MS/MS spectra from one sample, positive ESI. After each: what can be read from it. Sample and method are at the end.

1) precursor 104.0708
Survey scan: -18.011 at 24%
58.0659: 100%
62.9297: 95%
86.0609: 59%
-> C4H10NO2+; most likely C4H9NO2 as [M+H]+. No structure assigned. This scan alone may not settle the call. Estimated probability 0.78. Observed at 1576 s. CE 35.
Annotated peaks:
- 86.0609: C4H8NO+ (loss of H2O)
- 58.0659: C3H8N+ (loss of CH2O2)

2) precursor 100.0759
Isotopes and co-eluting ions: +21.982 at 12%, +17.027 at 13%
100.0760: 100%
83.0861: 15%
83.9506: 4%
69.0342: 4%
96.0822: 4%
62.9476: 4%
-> Tentative composition C5H10NO+. Possibly formed in the source. Observed at 1580 s. CE 35.

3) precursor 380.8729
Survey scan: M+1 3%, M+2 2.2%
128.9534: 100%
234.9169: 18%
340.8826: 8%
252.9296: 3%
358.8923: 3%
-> Reads as inorganic or metal-containing ion. Estimated probability 0.80. Observed at 1586 s. CE 35.

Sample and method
Sample origin: Mus musculus
Mass spectrometer: Thermo Q Exactive Orbitrap
Method: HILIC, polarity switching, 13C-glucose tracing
Genotype: Akita (diabetic dam)
Material: placenta
Run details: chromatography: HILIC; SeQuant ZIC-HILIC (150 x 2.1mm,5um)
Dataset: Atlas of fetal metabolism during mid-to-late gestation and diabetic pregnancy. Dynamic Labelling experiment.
